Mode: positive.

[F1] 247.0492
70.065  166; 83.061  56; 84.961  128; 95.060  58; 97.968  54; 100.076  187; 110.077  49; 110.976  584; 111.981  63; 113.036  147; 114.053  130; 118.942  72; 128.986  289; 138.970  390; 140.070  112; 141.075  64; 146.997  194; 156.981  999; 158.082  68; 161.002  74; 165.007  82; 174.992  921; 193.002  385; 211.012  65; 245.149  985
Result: Fragments with one fitting formula: 158.082 C7H12NO3+, 83.061 C4H7N2+, 70.065 C4H8N+. Possible markers: 70.065 (proline immonium). Elutes at 0.5 min.

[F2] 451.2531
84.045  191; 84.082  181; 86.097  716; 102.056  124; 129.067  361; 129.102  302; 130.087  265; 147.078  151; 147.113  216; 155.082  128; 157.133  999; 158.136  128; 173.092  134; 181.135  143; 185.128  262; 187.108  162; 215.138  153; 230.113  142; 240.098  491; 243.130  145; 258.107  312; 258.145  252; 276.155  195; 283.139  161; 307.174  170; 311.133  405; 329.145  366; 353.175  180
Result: Fragments with one fitting formula: 173.092 C7H13N2O3+, 157.133 C8H17N2O+, 147.113 C6H15N2O2+, 130.087 C6H12NO2+, 129.102 C6H13N2O+, 86.097 C5H12N+, 84.045 C4H6NO+. Possible markers: 86.097 (leucine or isoleucine immonium), 84.045 (glutamate or glutamine fragment). Elutes at 3.1 min.

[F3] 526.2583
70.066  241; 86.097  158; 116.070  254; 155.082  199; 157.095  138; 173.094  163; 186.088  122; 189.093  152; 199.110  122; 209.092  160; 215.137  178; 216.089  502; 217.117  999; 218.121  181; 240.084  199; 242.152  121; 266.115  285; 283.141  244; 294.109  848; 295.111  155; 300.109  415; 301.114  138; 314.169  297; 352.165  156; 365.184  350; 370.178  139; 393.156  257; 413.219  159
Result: Unassigned. Elutes at 3.2 min.

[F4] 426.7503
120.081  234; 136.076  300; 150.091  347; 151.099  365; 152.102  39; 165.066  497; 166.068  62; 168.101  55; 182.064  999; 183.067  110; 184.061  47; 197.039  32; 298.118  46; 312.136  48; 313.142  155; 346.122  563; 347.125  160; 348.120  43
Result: Fragments with one fitting formula: 150.091 C9H12NO+, 136.076 C8H10NO+, 120.081 C8H10N+. Possible markers: 136.076 (tyrosine immonium), 120.081 (phenylalanine immonium). Elutes at 3.4 min.

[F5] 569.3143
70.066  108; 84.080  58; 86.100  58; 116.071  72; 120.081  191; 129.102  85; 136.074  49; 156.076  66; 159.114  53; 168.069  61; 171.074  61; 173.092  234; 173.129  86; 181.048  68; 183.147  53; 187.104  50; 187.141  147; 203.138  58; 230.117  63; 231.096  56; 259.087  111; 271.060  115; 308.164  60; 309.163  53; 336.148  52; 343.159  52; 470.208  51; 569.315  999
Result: Fragments with one fitting formula: 129.102 C6H13N2O+, 120.081 C8H10N+, 116.071 C5H10NO2+. Possible markers: 120.081 (phenylalanine immonium). Elutes at 3.6 min.

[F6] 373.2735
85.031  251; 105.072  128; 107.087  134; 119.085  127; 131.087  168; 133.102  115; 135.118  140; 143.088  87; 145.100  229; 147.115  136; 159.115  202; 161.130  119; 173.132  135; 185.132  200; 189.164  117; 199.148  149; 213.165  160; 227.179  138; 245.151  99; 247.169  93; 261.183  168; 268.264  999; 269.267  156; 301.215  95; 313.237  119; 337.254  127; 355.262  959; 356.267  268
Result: Composition C24H37O3+; not identified further. Elutes at 6.0 min.

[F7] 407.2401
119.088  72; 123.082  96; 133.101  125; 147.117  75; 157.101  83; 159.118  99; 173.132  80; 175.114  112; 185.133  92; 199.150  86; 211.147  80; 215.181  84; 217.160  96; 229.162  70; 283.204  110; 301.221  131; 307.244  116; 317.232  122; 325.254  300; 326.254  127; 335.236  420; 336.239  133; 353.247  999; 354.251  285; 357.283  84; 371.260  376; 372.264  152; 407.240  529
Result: Fragments with one fitting formula: 173.132 C13H17+, 147.117 C11H15+, 133.101 C10H13+. Elutes at 6.1 min.

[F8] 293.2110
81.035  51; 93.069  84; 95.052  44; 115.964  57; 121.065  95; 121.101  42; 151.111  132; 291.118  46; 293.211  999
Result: Best ion formula, uncertain: C18H29O3+. Elutes at 6.4 min.

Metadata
Organism or sample type: Acinonyx jubatus
Acquired on: maXis
Sample: material: feces; health: healthy; method: C18 positive ESI maXis; treatment: original diet (Special Beef)
Project: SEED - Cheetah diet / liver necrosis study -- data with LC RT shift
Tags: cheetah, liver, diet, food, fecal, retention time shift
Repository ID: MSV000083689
